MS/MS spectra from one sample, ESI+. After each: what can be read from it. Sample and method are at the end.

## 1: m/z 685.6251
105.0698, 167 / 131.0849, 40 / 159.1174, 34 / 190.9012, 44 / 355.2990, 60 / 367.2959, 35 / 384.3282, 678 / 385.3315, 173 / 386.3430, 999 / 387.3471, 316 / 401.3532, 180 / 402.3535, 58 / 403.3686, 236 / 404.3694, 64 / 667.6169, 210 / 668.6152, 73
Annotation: Best ion formula, uncertain: C44H81N2O3+. (p = 0.59). Retention 11.1 min.
Annotated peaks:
  105.0698: C8H9+
  355.2990: C25H39O+
  384.3282: C26H42NO+
  386.3430: C26H44NO+
  401.3532: C26H45N2O+
  403.3686: C26H47N2O+
  667.6169: C44H79N2O2+ loss of H2O
Structure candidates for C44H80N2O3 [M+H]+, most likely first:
  CCCCCCCCCCCCCCCCCC(=O)NCc1cccc(CNC(=O)CCCCCCCCCCC(O)CCCCCC)c1 (26%)
  none of these (74%)

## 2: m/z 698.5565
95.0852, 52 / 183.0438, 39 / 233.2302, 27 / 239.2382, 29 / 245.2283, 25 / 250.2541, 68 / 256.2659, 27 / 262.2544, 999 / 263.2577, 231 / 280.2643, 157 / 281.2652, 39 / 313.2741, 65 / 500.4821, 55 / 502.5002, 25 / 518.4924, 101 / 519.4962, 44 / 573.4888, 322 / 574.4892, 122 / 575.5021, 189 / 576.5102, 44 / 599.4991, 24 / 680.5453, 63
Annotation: Tentatively the lipid HexCer 34:2;O2 (C40H75NO8, [M+H]+). (p = 0.60). Retention 10.2 min.
Annotated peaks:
  95.0852: C7H11+
  250.2541: C17H32N+
  262.2544: C18H32N+
  280.2643: C18H34NO+
  313.2741: C19H37O3+
  518.4924: C34H64NO2+
  573.4888: C37H65O4+
  575.5021: C37H67O4+
  680.5453: C40H74NO7+ loss of H2O

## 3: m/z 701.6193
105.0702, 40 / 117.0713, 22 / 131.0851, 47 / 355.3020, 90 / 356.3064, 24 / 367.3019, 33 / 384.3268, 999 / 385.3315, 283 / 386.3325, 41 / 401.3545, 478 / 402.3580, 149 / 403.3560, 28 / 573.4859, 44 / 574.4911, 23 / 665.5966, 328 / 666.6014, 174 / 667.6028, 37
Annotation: Best ion formula, uncertain: C44H81N2O4+. Class: Fatty Acyls. (p = 0.67). Retention 9.6 min.
Annotated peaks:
  131.0851: C10H11+
  355.3020: C25H39O+
  384.3268: C26H42NO+
  401.3545: C26H45N2O+
  665.5966: C44H77N2O2+ loss of 2 H2O
Structure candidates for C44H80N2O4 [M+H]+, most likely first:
  CCCCCCC(O)CCCCCCCCCCC(=O)NCc1cccc(CNC(=O)CCCCCCCCCCC(O)CCCCCC)c1 (28%)
  CCCCCCC(O)CCCCCCCCCCC(=O)NCc1ccc(CNC(=O)CCCCCCCCCCC(O)CCCCCC)cc1 (17%)
  CCCCCCCC(O)CCCCCCCCCC(=O)NCc1cccc(CNC(=O)CCCCCCCCCC(O)CCCCCCC)c1 (3%)
  none of these (52%)

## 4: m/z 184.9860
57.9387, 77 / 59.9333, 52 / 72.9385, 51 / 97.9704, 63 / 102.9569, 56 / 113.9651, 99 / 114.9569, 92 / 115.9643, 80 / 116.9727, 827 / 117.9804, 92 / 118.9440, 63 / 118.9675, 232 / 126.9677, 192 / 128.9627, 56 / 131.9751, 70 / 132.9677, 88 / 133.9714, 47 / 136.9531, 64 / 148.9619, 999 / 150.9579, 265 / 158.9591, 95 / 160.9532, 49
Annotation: Reads as inorganic or metal-containing ion. (p = 0.80). Retention 13.2 min.

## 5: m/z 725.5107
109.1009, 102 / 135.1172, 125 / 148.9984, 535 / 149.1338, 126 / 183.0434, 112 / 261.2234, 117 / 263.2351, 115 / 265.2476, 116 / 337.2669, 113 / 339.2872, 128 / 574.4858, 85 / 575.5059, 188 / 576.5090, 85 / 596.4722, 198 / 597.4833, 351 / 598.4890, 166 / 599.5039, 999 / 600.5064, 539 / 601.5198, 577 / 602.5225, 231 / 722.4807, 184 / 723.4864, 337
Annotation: Ion C41H74O8P+, likely [M+H]+ of C41H73O8P; structure open. (p = 0.85). Retention 10.1 min.
Annotated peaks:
  109.1009: C8H13+
  135.1172: C10H15+
  149.1338: C11H17+
  183.0434: C5H12O5P+
  261.2234: C18H29O+
  575.5059: C37H67O4+
  599.5039: C39H67O4+
  601.5198: C39H69O4+
Structure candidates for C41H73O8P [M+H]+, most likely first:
  CCCCCC=CCC=CCCCCCCCC(=O)OCC(COP(=O)(O)OCC)OC(=O)CCCCCCCC=CCC=CCCCCC (30%)
  CCC=CCC=CCC=CCCCCCCCCCC(=O)OC(COC(=O)CCCCCCCC=CCCCCCC)COP(=O)(O)OCC (7%)
  CCCCC=CCC=CCCCCCCCC(=O)OCC(COP(=O)(O)OCC)OC(=O)CCCCCCCC=CCC=CCCCCCC (3%)
  none of these (60%)

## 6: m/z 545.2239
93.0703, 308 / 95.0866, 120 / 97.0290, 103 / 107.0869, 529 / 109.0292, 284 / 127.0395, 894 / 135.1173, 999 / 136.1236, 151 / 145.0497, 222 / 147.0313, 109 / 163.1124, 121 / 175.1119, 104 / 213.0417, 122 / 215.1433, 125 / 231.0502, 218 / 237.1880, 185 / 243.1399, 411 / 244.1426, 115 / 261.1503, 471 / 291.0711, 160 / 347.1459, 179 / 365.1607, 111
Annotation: Ion C25H37O13+, likely [M+H]+ of C25H36O13; structure open. (p = 0.84). Retention 4.6 min.
Annotated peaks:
  93.0703: C7H9+
  95.0866: C7H11+
  97.0290: C5H5O2+
  107.0869: C8H11+
  109.0292: C6H5O2+
  127.0395: C6H7O3+
  135.1173: C10H15+
  145.0497: C6H9O4+
  163.1124: C11H15O+
  175.1119: C12H15O+
  215.1433: C15H19O+
  231.0502: C9H11O7+
  243.1399: C16H19O2+
  261.1503: C16H21O3+
  291.0711: C11H15O9+
  365.1607: C19H25O7+

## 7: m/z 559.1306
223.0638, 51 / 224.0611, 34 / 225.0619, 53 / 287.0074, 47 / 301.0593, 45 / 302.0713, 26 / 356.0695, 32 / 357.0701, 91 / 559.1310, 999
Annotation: Reads as siloxane background ion. A better scan would help confirm this. (p = 0.93). Retention 9.0 min.

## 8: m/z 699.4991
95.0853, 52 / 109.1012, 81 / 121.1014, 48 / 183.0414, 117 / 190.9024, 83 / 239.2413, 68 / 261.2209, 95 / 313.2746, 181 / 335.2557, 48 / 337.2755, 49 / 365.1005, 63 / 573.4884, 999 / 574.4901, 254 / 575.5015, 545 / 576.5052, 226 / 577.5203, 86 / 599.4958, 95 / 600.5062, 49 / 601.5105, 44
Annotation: [M+H]+ of C39H71O8P; a weak lead is CCC=CCC=CCC=CCCCCCCCC(=O)OC(COC(=O)CCCCCCCCCCCCCCC)COP(=O)(O)OCC or something close to it. Class: Glycerophospholipids. (p = 0.66). Retention 10.6 min.
Annotated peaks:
  95.0853: C7H11+
  109.1012: C8H13+
  121.1014: C9H13+
  183.0414: C5H12O5P+
  261.2209: C18H29O+
  313.2746: C19H37O3+
  337.2755: C21H37O3+
  573.4884: C37H65O4+
  577.5203: C37H69O4+
Structure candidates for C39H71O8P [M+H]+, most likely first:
  CCC=CCC=CCC=CCCCCCCCC(=O)OC(COC(=O)CCCCCCCCCCCCCCC)COP(=O)(O)OCC (66%)
  CCC=CCC=CCC=CCCCCCCCC(=O)OCC(COP(=O)(O)OCC)OC(=O)CCCCCCCCCCCCCCC (in silico) (4%)
  none of these (30%)

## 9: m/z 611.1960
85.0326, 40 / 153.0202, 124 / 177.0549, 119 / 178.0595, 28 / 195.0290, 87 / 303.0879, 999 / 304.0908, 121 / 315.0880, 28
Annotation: [M+H]+ of C28H34O15; a weak lead is Hesperidin, COc1ccc(C2CC(=O)c3c(O)cc(OC4OC(COC5OC(C)C(O)C(O)C5O)C(O)C(O)C4O)cc3O2)cc1O or something close to it. Class: Flavonoids. (p = 0.51). Retention 5.2 min.
Annotated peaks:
  177.0549: C10H9O3+
  195.0290: C9H7O5+
  303.0879: C16H15O6+
Structure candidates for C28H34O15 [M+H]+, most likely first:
  Hesperidin, COc1ccc(C2CC(=O)c3c(O)cc(OC4OC(COC5OC(C)C(O)C(O)C5O)C(O)C(O)C4O)cc3O2)cc1O (51%)
  Neohesperidin, COc1ccc(C2CC(=O)c3c(O)cc(OC4OC(CO)C(O)C(O)C4OC4OC(C)C(O)C(O)C4O)cc3O2)cc1O (15%)
  none of these (34%)

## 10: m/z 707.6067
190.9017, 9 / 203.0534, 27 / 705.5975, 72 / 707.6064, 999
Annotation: Best ion formula, uncertain: C44H84ClN2S+. A better scan would help confirm this. Retention 11.1 min.

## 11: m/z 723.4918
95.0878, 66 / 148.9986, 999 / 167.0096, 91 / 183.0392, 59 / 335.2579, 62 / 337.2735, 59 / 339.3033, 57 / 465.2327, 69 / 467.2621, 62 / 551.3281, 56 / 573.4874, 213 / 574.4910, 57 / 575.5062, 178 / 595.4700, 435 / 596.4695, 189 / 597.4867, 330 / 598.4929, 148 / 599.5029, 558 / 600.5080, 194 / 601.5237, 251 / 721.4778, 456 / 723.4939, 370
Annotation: [M+Na]+ of C39H73O8P; a weak lead is 1-palmitoyl-2-linoleoyl-glycero-3-phosphoethanol, CCCCCC=CCC=CCCCCCCCC(=O)OC(COC(=O)CCCCCCCCCCCCCCC)COP(=O)(O)OCC or something close to it. A better scan would help confirm this. (p = 0.65). Retention 10.7 min.
Annotated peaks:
  148.9986: C2H7NaO4P+
  599.5029: C37H68NaO4+
  723.4939: C39H73NaO8P+ (precursor)
Structure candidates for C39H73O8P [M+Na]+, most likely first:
  1-palmitoyl-2-linoleoyl-glycero-3-phosphoethanol, CCCCCC=CCC=CCCCCCCCC(=O)OC(COC(=O)CCCCCCCCCCCCCCC)COP(=O)(O)OCC (12%)
  CCCCCC=CCC=CCCCCCCCC(=O)OC(COC(=O)C(C)CCCCCCCCCCCCC)COP(=O)(O)OCC (9%)
  CCCCC=CCC=CCCCCCCCC(=O)OC(COC(=O)CCCCCCCCCCCCCCCC)COP(=O)(O)OCC (6%)
  CCCC=CCC=CCCCCCCCC(=O)OC(COC(=O)CCCCCCCCCCCCCCCCC)COP(=O)(O)OCC (4%)
  none of these (69%)

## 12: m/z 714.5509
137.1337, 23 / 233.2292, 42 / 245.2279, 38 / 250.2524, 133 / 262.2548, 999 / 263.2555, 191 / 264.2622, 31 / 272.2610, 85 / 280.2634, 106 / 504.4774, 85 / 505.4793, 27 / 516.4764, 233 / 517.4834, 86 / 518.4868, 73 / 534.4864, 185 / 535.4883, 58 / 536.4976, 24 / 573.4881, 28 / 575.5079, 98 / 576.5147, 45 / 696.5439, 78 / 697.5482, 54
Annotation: Tentatively the lipid HexCer 34:2;O3 (C40H75NO9, [M+H]+). (p = 0.53). Retention 9.9 min.
Annotated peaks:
  250.2524: C17H32N+
  262.2548: C18H32N+
  280.2634: C18H34NO+
  504.4774: C33H62NO2+
  517.4834: C31H65O5+
  575.5079: C37H67O4+
  696.5439: C40H74NO8+ loss of H2O

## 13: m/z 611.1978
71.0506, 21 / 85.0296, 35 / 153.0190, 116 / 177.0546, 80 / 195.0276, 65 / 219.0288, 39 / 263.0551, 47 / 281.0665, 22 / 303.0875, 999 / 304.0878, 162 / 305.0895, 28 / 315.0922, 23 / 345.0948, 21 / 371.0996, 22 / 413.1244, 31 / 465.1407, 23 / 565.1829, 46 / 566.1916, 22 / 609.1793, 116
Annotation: [M+H]+ of C28H34O15; a weak lead is Hesperidin, COc1ccc(C2CC(=O)c3c(O)cc(OC4OC(COC5OC(C)C(O)C(O)C5O)C(O)C(O)C4O)cc3O2)cc1O or something close to it. Class: Flavonoids. (p = 0.51). Retention 4.7 min.
Annotated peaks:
  153.0190: C7H5O4+
  177.0546: C10H9O3+
  263.0551: C13H11O6+
  303.0875: C16H15O6+
  304.0878: C23H12O+•
Structure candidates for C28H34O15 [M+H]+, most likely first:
  Hesperidin, COc1ccc(C2CC(=O)c3c(O)cc(OC4OC(COC5OC(C)C(O)C(O)C5O)C(O)C(O)C4O)cc3O2)cc1O (51%)
  Neohesperidin, COc1ccc(C2CC(=O)c3c(O)cc(OC4OC(CO)C(O)C(O)C4OC4OC(C)C(O)C(O)C4O)cc3O2)cc1O (15%)
  none of these (34%)

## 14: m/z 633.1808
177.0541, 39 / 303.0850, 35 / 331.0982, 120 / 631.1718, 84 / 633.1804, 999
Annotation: [M+Na]+ of C28H34O15; probably Hesperidin, COc1ccc(C2CC(=O)c3c(O)cc(OC4OC(COC5OC(C)C(O)C(O)C5O)C(O)C(O)C4O)cc3O2)cc1O or a near isomer. (p = 0.80). Retention 4.5 min.
Annotated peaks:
  303.0850: C14H16NaO6+
  331.0982: C21H15O4+
  633.1804: C28H34NaO15+ (precursor)
Structure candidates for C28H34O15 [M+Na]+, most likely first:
  Hesperidin, COc1ccc(C2CC(=O)c3c(O)cc(OC4OC(COC5OC(C)C(O)C(O)C5O)C(O)C(O)C4O)cc3O2)cc1O (44%)
  Clematin, COc1cc(C2CC(=O)c3c(O)cc(OC4OC(COC5OC(C)C(O)C(O)C5O)C(O)C(O)C4O)cc3O2)ccc1O (3%)
  none of these (53%)

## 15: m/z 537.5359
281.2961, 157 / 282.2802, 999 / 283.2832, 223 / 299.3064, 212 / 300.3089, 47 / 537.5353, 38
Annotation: [M+H]+ of C34H68N2O2; a weak lead is N-[2-(hexadecanoylamino)ethyl]hexadecanamide, CCCCCCCCCCCCCCCC(=O)NCCNC(=O)CCCCCCCCCCCCCCC or something close to it. Class: Fatty Acyls. (p = 0.68). Retention 12.0 min.
Annotated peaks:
  281.2961: C18H37N2+
  282.2802: C18H36NO+
  299.3064: C18H39N2O+
  537.5353: C34H69N2O2+ (precursor)
Structure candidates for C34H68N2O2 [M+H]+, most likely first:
  N-[2-(hexadecanoylamino)ethyl]hexadecanamide, CCCCCCCCCCCCCCCC(=O)NCCNC(=O)CCCCCCCCCCCCCCC (68%)
  none of these (32%)

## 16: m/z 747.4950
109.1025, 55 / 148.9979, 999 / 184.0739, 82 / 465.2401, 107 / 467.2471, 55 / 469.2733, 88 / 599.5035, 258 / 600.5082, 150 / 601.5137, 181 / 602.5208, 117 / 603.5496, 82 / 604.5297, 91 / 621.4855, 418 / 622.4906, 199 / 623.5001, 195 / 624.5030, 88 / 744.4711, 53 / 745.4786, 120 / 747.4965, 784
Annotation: [M+Na]+ of C41H73O8P; a weak lead is CCCCCC=CCC=CCCCCCCCC(=O)OCC(COP(=O)(O)OCC)OC(=O)CCCCCCCC=CCC=CCCCCC or something close to it. Class: Glycerophospholipids. (p = 0.50). Retention 10.3 min.
Annotated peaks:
  109.1025: C8H13+
  148.9979: C2H7NaO4P+
  623.5001: C39H68NaO4+
  747.4965: C41H73NaO8P+ (precursor)
Structure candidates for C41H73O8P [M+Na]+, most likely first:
  CCCCCC=CCC=CCCCCCCCC(=O)OCC(COP(=O)(O)OCC)OC(=O)CCCCCCCC=CCC=CCCCCC (50%)
  CCCC=CCC=CCCCCCCCC(=O)OCC(COP(=O)(O)OCC)OC(=O)CCCCCCCCCC=CCC=CCCCCC (7%)
  CCCCC=CCC=CCCCCCCCC(=O)OCC(COP(=O)(O)OCC)OC(=O)CCCCCCCC=CCC=CCCCCCC (3%)
  none of these (40%)

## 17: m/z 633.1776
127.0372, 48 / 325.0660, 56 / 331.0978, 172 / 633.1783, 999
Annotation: [M+Na]+ of C28H34O15; probably Hesperidin, COc1ccc(C2CC(=O)c3c(O)cc(OC4OC(COC5OC(C)C(O)C(O)C5O)C(O)C(O)C4O)cc3O2)cc1O or a near isomer. (p = 0.81). Retention 4.7 min.
Annotated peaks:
  127.0372: C4H8NaO3+
  331.0978: C21H15O4+
  633.1783: C28H34NaO15+ (precursor)
Structure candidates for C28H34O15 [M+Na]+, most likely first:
  Hesperidin, COc1ccc(C2CC(=O)c3c(O)cc(OC4OC(COC5OC(C)C(O)C(O)C5O)C(O)C(O)C4O)cc3O2)cc1O (38%)
  Neohesperidin, COc1ccc(C2CC(=O)c3c(O)cc(OC4OC(CO)C(O)C(O)C4OC4OC(C)C(O)C(O)C4O)cc3O2)cc1O (9%)
  Clematin, COc1cc(C2CC(=O)c3c(O)cc(OC4OC(COC5OC(C)C(O)C(O)C5O)C(O)C(O)C4O)cc3O2)ccc1O (4%)
  COc1ccc(C2CC(=O)c3c(O)cc(OC4OC(C)C(O)C(O)C4OC4OC(CO)C(O)C(O)C4O)cc3O2)cc1O (4%)
  COc1ccc(C2CC(=O)c3c(O)cc(O)cc3O2)cc1OC1OC(COC2OC(C)C(O)C(O)C2O)C(O)C(O)C1O (3%)
  none of these (42%)

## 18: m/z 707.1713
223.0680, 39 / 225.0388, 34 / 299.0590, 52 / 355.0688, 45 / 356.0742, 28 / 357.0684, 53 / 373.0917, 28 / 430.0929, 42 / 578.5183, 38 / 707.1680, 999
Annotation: Reads as siloxane background ion. (p = 0.95). Retention 10.0 min.

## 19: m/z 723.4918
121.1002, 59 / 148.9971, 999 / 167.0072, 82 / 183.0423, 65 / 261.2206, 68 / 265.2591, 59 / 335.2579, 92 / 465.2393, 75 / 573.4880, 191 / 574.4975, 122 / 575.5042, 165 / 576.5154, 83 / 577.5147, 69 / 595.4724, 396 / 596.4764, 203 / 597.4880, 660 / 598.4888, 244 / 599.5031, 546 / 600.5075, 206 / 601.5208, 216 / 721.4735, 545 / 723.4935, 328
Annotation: [M+Na]+ of C39H73O8P; a weak lead is CCCCCC=CCC=CCCCCCCCC(=O)OCC(COP(=O)(O)OCC)OC(=O)CCCCCCCCCCCCCCC or something close to it. Another ion of the same compound would help confirm this. (p = 0.50). Retention 10.9 min.
Annotated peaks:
  148.9971: C2H7NaO4P+
  261.2206: C16H30NaO+
  465.2393: C23H39NaO6P+
  599.5031: C37H68NaO4+
  601.5208: C37H70NaO4+
  723.4935: C39H73NaO8P+ (precursor)

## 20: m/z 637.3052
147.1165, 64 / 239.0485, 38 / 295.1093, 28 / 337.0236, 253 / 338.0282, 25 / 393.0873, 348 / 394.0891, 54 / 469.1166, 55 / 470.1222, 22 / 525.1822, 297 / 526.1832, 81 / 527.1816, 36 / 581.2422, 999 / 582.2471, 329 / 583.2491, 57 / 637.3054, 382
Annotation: Best ion formula, uncertain: C33H51O8P2+. (p = 0.58). Retention 8.8 min.
Annotated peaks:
  147.1165: C11H15+
  337.0236: C11H15O8P2+
  393.0873: C15H23O8P2+
  469.1166: C21H27O8P2+
  525.1822: C25H35O8P2+
  581.2422: C29H43O8P2+ loss of C4H8
  637.3054: C33H51O8P2+ (precursor)

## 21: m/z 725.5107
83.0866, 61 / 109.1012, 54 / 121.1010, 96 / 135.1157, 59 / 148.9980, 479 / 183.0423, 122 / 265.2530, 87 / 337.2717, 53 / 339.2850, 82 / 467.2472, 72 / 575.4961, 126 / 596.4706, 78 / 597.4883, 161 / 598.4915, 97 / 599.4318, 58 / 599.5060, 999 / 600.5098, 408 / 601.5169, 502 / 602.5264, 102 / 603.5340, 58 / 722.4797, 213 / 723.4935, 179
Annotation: Ion C41H74O8P+, likely [M+H]+ of C41H73O8P; structure open. Class: Glycerophospholipids. (p = 0.86). Retention 10.0 min.
Annotated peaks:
  83.0866: C6H11+
  109.1012: C8H13+
  121.1010: C9H13+
  183.0423: C5H12O5P+
  265.2530: C18H33O+
  599.5060: C39H67O4+
  602.5264: C39H70O4+•
  603.5340: C39H71O4+
Structure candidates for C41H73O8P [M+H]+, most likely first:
  CCCCCC=CCC=CCCCCCCCC(=O)OCC(COP(=O)(O)OCC)OC(=O)CCCCCCCC=CCC=CCCCCC (30%)
  CCC=CCC=CCC=CCCCCCCCCCC(=O)OC(COC(=O)CCCCCCCC=CCCCCCC)COP(=O)(O)OCC (7%)
  CCCCC=CCC=CCCCCCCCC(=O)OCC(COP(=O)(O)OCC)OC(=O)CCCCCCCC=CCC=CCCCCCC (3%)
  none of these (60%)

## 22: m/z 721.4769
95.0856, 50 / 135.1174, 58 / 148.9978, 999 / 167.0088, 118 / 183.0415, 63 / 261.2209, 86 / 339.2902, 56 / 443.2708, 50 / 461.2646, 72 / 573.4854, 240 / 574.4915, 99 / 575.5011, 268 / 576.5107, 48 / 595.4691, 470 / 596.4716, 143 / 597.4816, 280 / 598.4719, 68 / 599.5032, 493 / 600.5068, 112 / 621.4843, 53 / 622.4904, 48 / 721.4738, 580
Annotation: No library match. Formula candidates: C36H70N2O10P+ 0.12. By mass alone: 135.1174 C10H15+. Retention 10.5 min.

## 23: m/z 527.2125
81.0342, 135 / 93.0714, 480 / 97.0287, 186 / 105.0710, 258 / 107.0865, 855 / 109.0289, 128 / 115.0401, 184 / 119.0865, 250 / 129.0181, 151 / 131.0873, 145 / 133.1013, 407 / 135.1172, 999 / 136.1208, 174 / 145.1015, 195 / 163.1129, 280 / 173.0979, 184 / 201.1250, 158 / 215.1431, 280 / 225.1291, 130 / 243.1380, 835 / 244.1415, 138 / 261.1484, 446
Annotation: Best ion formula, uncertain: C25H35O12+. (p = 0.70). Retention 4.6 min.
Annotated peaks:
  81.0342: C5H5O+
  97.0287: C5H5O2+
  105.0710: C8H9+
  107.0865: C8H11+
  109.0289: C6H5O2+
  115.0401: C5H7O3+
  119.0865: C9H11+
  129.0181: C5H5O4+
  133.1013: C10H13+
  135.1172: C10H15+
  145.1015: C11H13+
  163.1129: C11H15O+
  215.1431: C15H19O+
  225.1291: C16H17O+
  243.1380: C16H19O2+
  261.1484: C16H21O3+

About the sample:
Source given for the study: food metagenome
Mass spectrometer: maXis
Study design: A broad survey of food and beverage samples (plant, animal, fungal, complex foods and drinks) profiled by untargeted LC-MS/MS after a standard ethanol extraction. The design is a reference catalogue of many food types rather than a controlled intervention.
Sample: extract: ethanol-water (19:1); setting: solid material, frozen; food category: food_source_plant; method: C18 reverse phase UHPLC, ESI positive, Bruker maXis impact HD; material: Orange_raw
Study: GFOP - Food - Beverage - Data set 1
Keywords: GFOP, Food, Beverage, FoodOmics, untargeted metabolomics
